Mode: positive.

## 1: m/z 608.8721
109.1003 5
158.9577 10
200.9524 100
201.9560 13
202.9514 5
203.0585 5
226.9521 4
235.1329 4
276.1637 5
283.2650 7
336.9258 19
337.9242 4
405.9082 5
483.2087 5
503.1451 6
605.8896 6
Reads as inorganic or metal-containing ion. (p = 0.80). Eluted at 6.9 min.

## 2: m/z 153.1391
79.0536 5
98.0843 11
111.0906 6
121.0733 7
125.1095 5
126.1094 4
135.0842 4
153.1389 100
Ion formula probably C9H17N2+. Eluted at 6.7 min.

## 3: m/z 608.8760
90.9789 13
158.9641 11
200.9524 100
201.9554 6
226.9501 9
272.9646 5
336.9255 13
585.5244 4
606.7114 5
Reads as inorganic or metal-containing ion. (p = 0.80). Eluted at 7.0 min.

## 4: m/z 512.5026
83.0844 8
106.0863 6 C4H12NO2+
128.9558 9
162.9041 5
207.1485 4
228.2278 7
245.1264 4
250.8806 7
256.2625 52 C16H34NO+
257.2618 9
258.2710 4
261.0719 5
272.1710 5
274.2758 5 C16H36NO2+
277.1390 5
283.2638 100 C18H35O2+
284.2674 38
307.1719 4
308.1846 4
311.1207 5
311.2913 5
512.5018 47 precursor
Composition C32H66NO3+; not identified further. A better scan would help confirm this. (p = 0.96). Eluted at 6.7 min.

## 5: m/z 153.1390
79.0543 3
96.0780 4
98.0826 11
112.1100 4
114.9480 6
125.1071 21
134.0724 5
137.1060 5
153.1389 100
Composition C9H17N2+; not identified further. Eluted at 6.7 min.

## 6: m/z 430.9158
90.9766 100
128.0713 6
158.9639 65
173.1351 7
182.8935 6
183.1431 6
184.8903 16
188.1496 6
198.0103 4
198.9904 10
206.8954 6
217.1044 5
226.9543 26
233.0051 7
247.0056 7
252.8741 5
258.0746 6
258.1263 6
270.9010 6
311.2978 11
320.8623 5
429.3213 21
Reads as salt cluster ion (C6H6O12Na7+). (p = 0.84). Eluted at 6.8 min.

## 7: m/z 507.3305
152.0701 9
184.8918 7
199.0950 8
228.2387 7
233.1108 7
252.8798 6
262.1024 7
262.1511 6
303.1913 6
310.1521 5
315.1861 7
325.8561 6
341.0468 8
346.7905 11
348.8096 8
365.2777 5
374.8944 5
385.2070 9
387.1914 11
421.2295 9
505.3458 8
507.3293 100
Ion formula probably C29H47O7+. A better scan would help confirm this. Eluted at 6.6 min.

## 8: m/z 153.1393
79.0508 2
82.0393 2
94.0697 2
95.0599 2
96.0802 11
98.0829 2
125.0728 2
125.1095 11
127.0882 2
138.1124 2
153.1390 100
Composition C9H17N2+; not identified further. A better scan would help confirm this. Eluted at 6.9 min.

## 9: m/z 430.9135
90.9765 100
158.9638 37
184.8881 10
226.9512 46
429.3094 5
Reads as inorganic or metal-containing ion. (p = 0.80). Eluted at 7.0 min.

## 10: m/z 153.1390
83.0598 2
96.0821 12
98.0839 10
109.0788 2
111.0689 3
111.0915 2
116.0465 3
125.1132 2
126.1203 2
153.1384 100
Composition C9H17N2+; not identified further. A better scan would help confirm this. Eluted at 6.8 min.

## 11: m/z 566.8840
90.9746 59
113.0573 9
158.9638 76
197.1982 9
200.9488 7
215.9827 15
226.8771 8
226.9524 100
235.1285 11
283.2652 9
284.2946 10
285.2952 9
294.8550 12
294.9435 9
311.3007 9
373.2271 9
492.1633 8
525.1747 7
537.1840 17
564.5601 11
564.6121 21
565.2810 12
Reads as inorganic or metal-containing ion. A better scan would help confirm this. (p = 0.67). Eluted at 6.8 min.

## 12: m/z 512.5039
88.0752 5 C4H10NO+
102.0917 9 C5H12NO+
128.9524 6
174.8849 5
184.8880 5
256.2629 73 C16H34NO+
257.2624 14
274.2735 9 C16H36NO2+
283.2637 100 C18H35O2+
284.2681 23
312.3096 6
512.5043 47 precursor
Composition C32H66NO3+; not identified further. A better scan would help confirm this. (p = 0.94). Eluted at 6.7 min.

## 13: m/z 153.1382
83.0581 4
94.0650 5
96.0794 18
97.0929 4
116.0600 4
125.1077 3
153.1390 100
Ion formula probably C9H17N2+. Eluted at 6.7 min.

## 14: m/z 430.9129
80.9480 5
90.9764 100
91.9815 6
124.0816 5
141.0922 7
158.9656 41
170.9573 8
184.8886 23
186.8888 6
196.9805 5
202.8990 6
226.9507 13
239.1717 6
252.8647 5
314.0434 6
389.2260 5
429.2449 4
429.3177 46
Reads as salt cluster ion (C6H6O12Na7+). (p = 0.84). Eluted at 6.8 min.

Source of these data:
Organism: Prevotella melaninogenica
Mass spectrometer: maXis
Preparation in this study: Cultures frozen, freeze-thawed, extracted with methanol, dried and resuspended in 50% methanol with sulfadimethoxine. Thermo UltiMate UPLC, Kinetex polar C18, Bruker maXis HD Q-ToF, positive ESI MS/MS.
Sample: time: 72 h anaerobic incubation; extract: methanol; strain: Prevotella melaninogenica D18; method: polar C18 reverse phase, positive ESI, maXis Q-ToF; material: bacterial culture; medium: reinforced clostridial medium with bile salts
Data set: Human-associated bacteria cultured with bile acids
